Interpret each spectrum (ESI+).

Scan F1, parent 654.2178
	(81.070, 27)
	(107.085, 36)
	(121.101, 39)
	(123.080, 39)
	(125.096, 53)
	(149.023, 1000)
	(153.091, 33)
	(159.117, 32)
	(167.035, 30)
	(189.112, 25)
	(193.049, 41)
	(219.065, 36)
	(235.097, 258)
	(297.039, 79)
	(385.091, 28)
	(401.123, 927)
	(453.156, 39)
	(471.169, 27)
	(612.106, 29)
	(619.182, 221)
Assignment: Mass differences fit H2O + NH3 to 619.182. Candidate ion formulas, none certain: C33H36NO13+ (score 0.43, explains 97%); C37H38NO6P2+ (score 0.17, explains 97%). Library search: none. Observed at 5.2 min.

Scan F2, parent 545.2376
	(81.070, 164) "C6H9+"
	(91.054, 100) "C7H7+"
	(93.070, 301) "C7H9+"
	(95.086, 137) "C7H11+"
	(99.044, 172) "C5H7O2+"
	(105.070, 162) "C8H9+"
	(107.086, 251) "C8H11+"
	(107.972, 86)
	(109.065, 126) "C7H9O+"
	(109.102, 138) "C8H13+"
	(111.045, 100) "C6H7O2+"
	(119.085, 204) "C9H11+"
	(121.101, 228)
	(123.080, 113)
	(125.096, 226)
	(131.086, 117) "C10H11+"
	(133.101, 251) "C10H13+"
	(147.118, 139)
	(149.023, 433) "C8H5O3+"
	(149.096, 140) "C10H13O+"
	(151.114, 99)
	(152.832, 102)
	(159.117, 109) "C12H15+"
	(173.131, 126)
	(185.060, 1000) "C12H9O2+"
	(203.071, 349) "C12H11O3+"
	(235.096, 156) "C13H15O4+"
	(401.123, 252) "C21H21O8+"
	(429.263, 178) "C26H37O5+"
	(437.162, 124)
	(450.051, 94)
	(524.045, 93)
	(527.327, 226)
Assignment: Tentative composition C29H37O10+. This ion alone may not settle the call. Observed at 5.6 min.

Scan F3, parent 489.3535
	(81.070, 34) "C6H9+"
	(93.070, 89) "C7H9+"
	(95.049, 19) "C6H7O+"
	(95.085, 34) "C7H11+"
	(97.065, 16) "C6H9O+"
	(105.070, 47) "C8H9+"
	(107.085, 46) "C8H11+"
	(109.101, 43) "C8H13+"
	(111.081, 28) "C7H11O+"
	(119.086, 33) "C9H11+"
	(121.101, 37)
	(123.117, 28) "C9H15+"
	(125.096, 44)
	(127.112, 30) "C8H15O+"
	(131.086, 23) "C10H11+"
	(133.102, 22) "C10H13+"
	(135.080, 24)
	(137.096, 23) "C9H13O+"
	(145.101, 31) "C11H13+"
	(147.117, 30) "C11H15+"
	(149.096, 24) "C10H13O+"
	(149.132, 26) "C11H17+"
	(154.823, 16)
	(155.106, 27) "C9H15O2+"
	(159.117, 30) "C12H15+"
	(161.096, 22) "C11H13O+"
	(163.111, 16) "C11H15O+"
	(175.148, 18) "C13H19+"
	(179.104, 17) "C9H16NaO2+"
	(185.131, 16) "C14H17+"
	(193.159, 24) "C13H21O+"
	(271.114, 18)
	(317.172, 42) "C17H26NaO4+"
	(431.282, 21)
	(471.348, 129)
	(489.357, 1000) "precursor"
Assignment: Likely formula C28H50O5 ([M+Na]+, ion C28H50NaO5+). Observed at 5.6 min.

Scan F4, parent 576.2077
	(79.055, 42) "C6H7+"
	(81.070, 35)
	(83.049, 35)
	(83.086, 29)
	(93.070, 31)
	(95.085, 45) "C7H11+"
	(97.065, 31)
	(97.101, 33)
	(99.044, 31)
	(109.065, 31)
	(111.081, 28)
	(119.085, 35)
	(123.081, 32)
	(125.096, 49)
	(132.021, 27)
	(133.101, 26)
	(137.061, 29)
	(149.023, 1000) "C8H5O3+"
	(151.111, 25)
	(167.033, 25)
	(189.111, 38)
	(199.075, 98) "C13H11O2+"
	(213.111, 41) "C11H17O4+"
	(217.086, 111) "C13H13O3+"
	(222.088, 32)
	(227.127, 51) "C12H19O4+"
	(235.096, 920) "C13H15O4+"
	(263.091, 99) "C14H15O5+"
	(269.044, 54) "C15H9O5+"
	(297.040, 100) "C16H9O6+"
	(325.091, 28)
	(349.165, 89) "C19H25O6+"
	(393.154, 40) "C20H25O8+"
	(401.123, 918) "C21H21O8+"
	(433.161, 27)
	(469.186, 71) "C26H29O8+"
Assignment: Tentative composition C28H34NO12+. Observed at 5.0 min.

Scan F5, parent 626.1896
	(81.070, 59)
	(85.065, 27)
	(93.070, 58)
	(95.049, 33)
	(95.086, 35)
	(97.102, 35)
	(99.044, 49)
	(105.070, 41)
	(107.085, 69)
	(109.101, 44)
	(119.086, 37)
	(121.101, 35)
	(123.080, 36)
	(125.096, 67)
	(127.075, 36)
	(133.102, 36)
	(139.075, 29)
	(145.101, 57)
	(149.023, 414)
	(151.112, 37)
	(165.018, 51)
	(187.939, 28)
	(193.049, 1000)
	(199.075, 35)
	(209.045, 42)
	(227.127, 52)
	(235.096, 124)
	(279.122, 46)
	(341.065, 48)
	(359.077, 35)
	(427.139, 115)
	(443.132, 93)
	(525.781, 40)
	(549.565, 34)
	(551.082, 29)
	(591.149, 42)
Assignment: Fragments with one fitting formula: 145.101 C11H13+, 107.085 C8H11+, 93.070 C7H9+, 81.070 C6H9+. No formula scored well. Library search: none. Observed at 5.6 min.

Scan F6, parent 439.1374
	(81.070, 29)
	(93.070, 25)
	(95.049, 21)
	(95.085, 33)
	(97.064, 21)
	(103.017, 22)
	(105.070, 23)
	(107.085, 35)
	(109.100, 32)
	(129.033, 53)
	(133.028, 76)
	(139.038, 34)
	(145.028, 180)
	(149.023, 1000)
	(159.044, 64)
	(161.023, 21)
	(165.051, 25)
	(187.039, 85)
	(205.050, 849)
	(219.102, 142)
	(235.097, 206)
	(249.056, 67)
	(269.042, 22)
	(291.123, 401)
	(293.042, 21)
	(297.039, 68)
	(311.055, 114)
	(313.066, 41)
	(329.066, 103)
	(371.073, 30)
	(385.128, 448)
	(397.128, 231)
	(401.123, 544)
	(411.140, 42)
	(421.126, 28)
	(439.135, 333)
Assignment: Mass differences fit C2H2O to 397.128. Candidate ion formulas, none certain: C24H23O8+ (score 0.77, explains 93%); C22H24NaO8+ (score 0.09, explains 95%). If C24H23O8+: fragment formulas: 401.123 C21H21O8+, 397.128 C22H21O7+, 385.128 C21H21O7+, 329.066 C17H13O7+, 311.055 C17H11O6+, 297.039 C16H9O6+, 291.123 C16H19O5+, 249.056 C16H9O3+, 235.097 C13H15O4+, 219.102 C13H15O3+, 205.050 C11H9O4+, 187.039 C11H7O3+, 159.044 C10H7O2+, 149.023 C8H5O3+, 145.028 C9H5O2+, 133.028 C8H5O2+, 129.033 C9H5O+. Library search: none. Observed at 5.2 min.

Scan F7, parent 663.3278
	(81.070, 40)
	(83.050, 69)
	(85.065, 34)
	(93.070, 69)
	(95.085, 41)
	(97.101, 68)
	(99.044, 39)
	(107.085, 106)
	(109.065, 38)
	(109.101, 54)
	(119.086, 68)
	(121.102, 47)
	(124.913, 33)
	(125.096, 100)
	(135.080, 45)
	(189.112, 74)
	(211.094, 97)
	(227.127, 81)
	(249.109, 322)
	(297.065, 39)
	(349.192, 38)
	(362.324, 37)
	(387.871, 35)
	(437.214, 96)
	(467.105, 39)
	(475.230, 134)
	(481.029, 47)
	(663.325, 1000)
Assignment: Fragments with one fitting formula: 119.086 C9H11+, 109.101 C8H13+, 109.065 C7H9O+, 107.085 C8H11+, 99.044 C5H7O2+, 97.101 C7H13+, 95.085 C7H11+, 93.070 C7H9+, 85.065 C5H9O+, 83.050 C5H7O+, 81.070 C6H9+. No formula scored well. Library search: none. Observed at 5.6 min.

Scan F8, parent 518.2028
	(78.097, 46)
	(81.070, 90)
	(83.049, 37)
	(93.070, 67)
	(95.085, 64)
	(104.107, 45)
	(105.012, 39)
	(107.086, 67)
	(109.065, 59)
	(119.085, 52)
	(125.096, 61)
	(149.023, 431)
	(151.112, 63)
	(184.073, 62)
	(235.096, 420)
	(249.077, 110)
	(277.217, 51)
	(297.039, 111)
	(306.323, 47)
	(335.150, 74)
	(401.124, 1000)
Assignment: Candidate ion formulas, none certain: C26H32NO10+ (score 0.75, explains 90%). If C26H32NO10+: assigned ions: 401.124 C21H21O8+, 335.150 C18H23O6+, 297.039 C16H9O6+, 249.077 C13H13O5+, 235.096 C13H15O4+, 151.112 C10H15O+, 149.023 C8H5O3+, 119.085 C9H11+, 109.065 C7H9O+, 107.086 C8H11+, 95.085 C7H11+, 93.070 C7H9+, 81.070 C6H9+. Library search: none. Observed at 5.4 min.

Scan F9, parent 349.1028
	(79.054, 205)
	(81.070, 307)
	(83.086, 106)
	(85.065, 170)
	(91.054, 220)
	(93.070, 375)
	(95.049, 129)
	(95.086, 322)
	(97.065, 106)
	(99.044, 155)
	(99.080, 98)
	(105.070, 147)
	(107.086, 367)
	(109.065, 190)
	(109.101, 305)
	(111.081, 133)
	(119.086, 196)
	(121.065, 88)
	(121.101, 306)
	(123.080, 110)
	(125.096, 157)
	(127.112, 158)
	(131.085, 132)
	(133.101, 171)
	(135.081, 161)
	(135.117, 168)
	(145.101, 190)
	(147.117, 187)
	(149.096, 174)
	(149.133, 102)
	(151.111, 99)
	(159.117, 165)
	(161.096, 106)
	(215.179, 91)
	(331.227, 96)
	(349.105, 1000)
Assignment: Fragments with one fitting formula: 159.117 C12H15+, 149.096 C10H13O+, 147.117 C11H15+, 145.101 C11H13+, 135.117 C10H15+, 133.101 C10H13+, 131.085 C10H11+, 127.112 C8H15O+, 121.065 C8H9O+, 119.086 C9H11+, 111.081 C7H11O+, 109.101 C8H13+, 109.065 C7H9O+, 107.086 C8H11+, 105.070 C8H9+, 99.080 C6H11O+, 99.044 C5H7O2+, 97.065 C6H9O+, 95.086 C7H11+, 95.049 C6H7O+, 93.070 C7H9+, 91.054 C7H7+, 85.065 C5H9O+, 83.086 C6H11+, 81.070 C6H9+, 79.054 C6H7+. No formula scored well. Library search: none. Observed at 5.4 min.

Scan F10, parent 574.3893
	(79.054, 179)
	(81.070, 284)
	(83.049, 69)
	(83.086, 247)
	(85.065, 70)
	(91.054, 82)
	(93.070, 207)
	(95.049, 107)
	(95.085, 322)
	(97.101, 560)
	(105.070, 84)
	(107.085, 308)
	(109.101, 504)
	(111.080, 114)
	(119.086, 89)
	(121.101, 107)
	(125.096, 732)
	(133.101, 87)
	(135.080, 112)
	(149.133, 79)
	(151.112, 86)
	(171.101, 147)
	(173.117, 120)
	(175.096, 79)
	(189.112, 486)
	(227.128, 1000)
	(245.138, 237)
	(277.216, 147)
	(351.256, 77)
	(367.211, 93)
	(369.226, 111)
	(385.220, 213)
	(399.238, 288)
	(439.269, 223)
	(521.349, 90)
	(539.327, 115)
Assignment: Fragments with one fitting formula: 173.117 C9H17O3+, 171.101 C9H15O3+, 151.112 C10H15O+, 149.133 C11H17+, 133.101 C10H13+, 119.086 C9H11+, 111.080 C7H11O+, 109.101 C8H13+, 107.085 C8H11+, 105.070 C8H9+, 97.101 C7H13+, 95.085 C7H11+, 95.049 C6H7O+, 93.070 C7H9+, 91.054 C7H7+, 85.065 C5H9O+, 83.086 C6H11+, 83.049 C5H7O+, 81.070 C6H9+, 79.054 C6H7+. No formula scored well. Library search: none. Observed at 5.8 min.

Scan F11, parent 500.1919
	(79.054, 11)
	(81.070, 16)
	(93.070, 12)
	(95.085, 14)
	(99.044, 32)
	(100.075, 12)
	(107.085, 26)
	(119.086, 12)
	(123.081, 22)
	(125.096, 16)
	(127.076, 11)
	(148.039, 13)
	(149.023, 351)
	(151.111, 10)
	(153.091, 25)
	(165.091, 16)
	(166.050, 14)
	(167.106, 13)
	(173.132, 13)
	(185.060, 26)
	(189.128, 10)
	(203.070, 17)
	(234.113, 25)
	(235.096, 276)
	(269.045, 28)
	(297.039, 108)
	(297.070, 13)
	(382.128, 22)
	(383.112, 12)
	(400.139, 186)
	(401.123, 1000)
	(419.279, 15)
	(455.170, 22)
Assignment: Candidate ion formulas, none certain: C26H30NO9+ (score 0.80, explains 98%). If C26H30NO9+: fragment formulas: 401.123 C21H21O8+, 400.139 C21H22NO7+, 297.039 C16H9O6+, 235.096 C13H15O4+, 149.023 C8H5O3+. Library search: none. Observed at 4.9 min.

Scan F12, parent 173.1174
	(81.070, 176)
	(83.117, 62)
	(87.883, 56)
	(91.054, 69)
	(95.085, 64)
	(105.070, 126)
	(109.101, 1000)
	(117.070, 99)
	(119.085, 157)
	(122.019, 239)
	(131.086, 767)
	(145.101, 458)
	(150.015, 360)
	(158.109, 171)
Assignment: Tentative composition C9H17O3+. Possibly formed in the source. Observed at 5.4 min.

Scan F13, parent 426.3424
	(75.958, 14)
	(83.086, 19)
	(85.101, 197) "C6H13+"
	(87.044, 19)
	(89.060, 1000) "C4H9O2+"
	(91.908, 20)
	(93.070, 22)
	(95.086, 28)
	(99.044, 24)
	(105.070, 19)
	(111.044, 23)
	(117.091, 43) "C6H13O2+"
	(127.148, 27)
	(133.086, 400) "C6H13O3+"
	(171.174, 50) "C11H23O+"
	(177.112, 107) "C8H17O4+"
	(206.790, 18)
	(215.201, 68) "C13H27O2+"
	(239.149, 21)
	(245.935, 20)
	(259.226, 36)
	(283.175, 82) "C12H27O7+"
	(409.316, 256) "C21H45O7+ (loss of NH3)"
	(414.186, 19)
Assignment: Tentatively CCCCCCCCCOCCOCCOCCOCCOCCOCCO (C21H44O7, [M+NH4]+). Likely class: Organooxygen compounds. Observed at 5.5 min.
Candidates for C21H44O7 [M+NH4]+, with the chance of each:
  0.65 CCCCCCCCCOCCOCCOCCOCCOCCOCCO
  0.35 not listed

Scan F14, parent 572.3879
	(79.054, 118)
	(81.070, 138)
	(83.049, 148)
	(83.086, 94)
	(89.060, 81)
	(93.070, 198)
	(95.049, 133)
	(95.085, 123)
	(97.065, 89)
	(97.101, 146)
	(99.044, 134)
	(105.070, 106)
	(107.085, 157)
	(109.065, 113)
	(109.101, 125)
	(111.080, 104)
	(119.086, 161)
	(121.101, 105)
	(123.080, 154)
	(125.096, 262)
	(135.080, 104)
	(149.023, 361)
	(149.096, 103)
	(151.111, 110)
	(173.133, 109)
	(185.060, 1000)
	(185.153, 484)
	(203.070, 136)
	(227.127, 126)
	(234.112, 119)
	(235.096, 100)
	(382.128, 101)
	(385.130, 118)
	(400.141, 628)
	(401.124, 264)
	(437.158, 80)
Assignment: Fragments with one fitting formula: 173.133 C13H17+, 149.096 C10H13O+, 119.086 C9H11+, 111.080 C7H11O+, 109.101 C8H13+, 109.065 C7H9O+, 107.085 C8H11+, 105.070 C8H9+, 99.044 C5H7O2+, 97.101 C7H13+, 97.065 C6H9O+, 95.085 C7H11+, 95.049 C6H7O+, 93.070 C7H9+, 89.060 C4H9O2+, 83.086 C6H11+, 83.049 C5H7O+, 81.070 C6H9+, 79.054 C6H7+. No formula scored well. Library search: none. Observed at 5.3 min.

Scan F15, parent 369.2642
	(79.054, 290) "C6H7+"
	(81.034, 280) "C5H5O+"
	(81.070, 465) "C6H9+"
	(83.049, 124) "C5H7O+"
	(83.086, 148) "C6H11+"
	(91.054, 222) "C7H7+"
	(93.070, 473) "C7H9+"
	(95.049, 382) "C6H7O+"
	(95.085, 1000) "C7H11+"
	(97.065, 89) "C6H9O+"
	(97.101, 116) "C7H13+"
	(105.070, 234) "C8H9+"
	(107.086, 340) "C8H11+"
	(109.065, 152) "C7H9O+"
	(109.101, 718) "C8H13+"
	(111.080, 94) "C7H11O+"
	(119.086, 240) "C9H11+"
	(121.101, 193)
	(123.117, 100) "C9H15+"
	(125.096, 139)
	(133.101, 297) "C10H13+"
	(135.080, 78)
	(135.117, 135) "C10H15+"
	(147.117, 189) "C11H15+"
	(149.133, 110) "C11H17+"
	(151.112, 701) "C10H15O+"
	(159.117, 77) "C12H15+"
	(161.133, 214) "C12H17+"
	(165.127, 147) "C11H17O+"
	(171.116, 87) "C13H15+"
	(179.143, 86) "C12H19O+"
	(231.210, 88) "C17H27+"
	(241.195, 91) "C18H25+"
	(249.222, 81) "C17H29O+"
	(277.216, 835) "C18H29O2+ (loss of C3H8O3)"
	(351.254, 482) "C21H35O4+ (loss of H2O)"
Assignment: Probably MG 18:3;O, C21H36O5, as [M+H]+. Observed at 5.7 min.

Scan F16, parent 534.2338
	(93.070, 76) "C7H9+"
	(95.086, 62) "C7H11+"
	(97.101, 118) "C7H13+"
	(99.069, 49)
	(101.060, 64) "C5H9O2+"
	(105.034, 165) "C7H5O+"
	(107.086, 71) "C8H11+"
	(109.101, 75) "C8H13+"
	(111.043, 52) "C6H7O2+"
	(119.086, 57) "C9H11+"
	(121.066, 47) "C8H9O+"
	(125.096, 166)
	(127.112, 60) "C8H15O+"
	(149.060, 1000) "C9H9O2+"
	(171.102, 48) "C9H15O3+"
	(189.112, 112) "C9H17O4+"
	(193.087, 131) "C11H13O3+"
	(202.776, 47)
	(227.128, 194) "C12H19O4+"
	(329.198, 60)
	(331.888, 48)
	(354.993, 46)
	(371.244, 154) "C23H33NO3+•"
	(408.154, 45)
	(493.562, 66)
Assignment: Likely formula C27H32O10 ([M+NH4]+, ion C27H36NO10+). Likely class: Benzene and substituted derivatives. This scan alone may not settle the call. Observed at 5.8 min.
Candidates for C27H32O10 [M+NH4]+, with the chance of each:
  0.16 O=C(CCCC(=O)OCCOCCOC(=O)c1ccccc1)OCCOCCOC(=O)c1ccccc1 (in silico)
  0.84 not listed

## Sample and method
Study organism: Homo sapiens
Mass spectrometer: Q Exactive
This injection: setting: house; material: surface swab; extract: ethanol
Dataset: Homechem LCMS data
Keywords: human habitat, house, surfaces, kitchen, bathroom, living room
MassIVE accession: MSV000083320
